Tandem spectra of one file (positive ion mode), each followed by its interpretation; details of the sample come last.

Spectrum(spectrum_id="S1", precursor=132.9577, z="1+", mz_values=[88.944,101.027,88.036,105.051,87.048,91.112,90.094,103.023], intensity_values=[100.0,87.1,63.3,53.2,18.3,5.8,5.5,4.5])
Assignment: Likely inorganic or metal-containing ion. This scan alone may not settle the call. Elutes at 10.0 min.

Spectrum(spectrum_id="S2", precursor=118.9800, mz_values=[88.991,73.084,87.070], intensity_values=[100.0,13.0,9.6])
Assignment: Likely inorganic or metal-containing ion. This scan alone may not settle the call. Elutes at 10.0 min.

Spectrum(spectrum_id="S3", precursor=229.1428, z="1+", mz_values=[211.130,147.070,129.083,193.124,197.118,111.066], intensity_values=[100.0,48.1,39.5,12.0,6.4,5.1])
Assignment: Tentative composition C12H21O4+. This scan alone may not settle the call. Elutes at 10.0 min.

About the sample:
Source: Homo sapiens
Mass spectrometer: LTQ Orbitrap Velos (Thermo Scientific)
Study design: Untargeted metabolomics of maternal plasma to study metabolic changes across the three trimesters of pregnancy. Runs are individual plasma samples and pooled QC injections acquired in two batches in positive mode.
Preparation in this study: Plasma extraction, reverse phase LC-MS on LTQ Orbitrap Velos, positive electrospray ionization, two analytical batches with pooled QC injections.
Sample metadata: material: maternal plasma
Dataset: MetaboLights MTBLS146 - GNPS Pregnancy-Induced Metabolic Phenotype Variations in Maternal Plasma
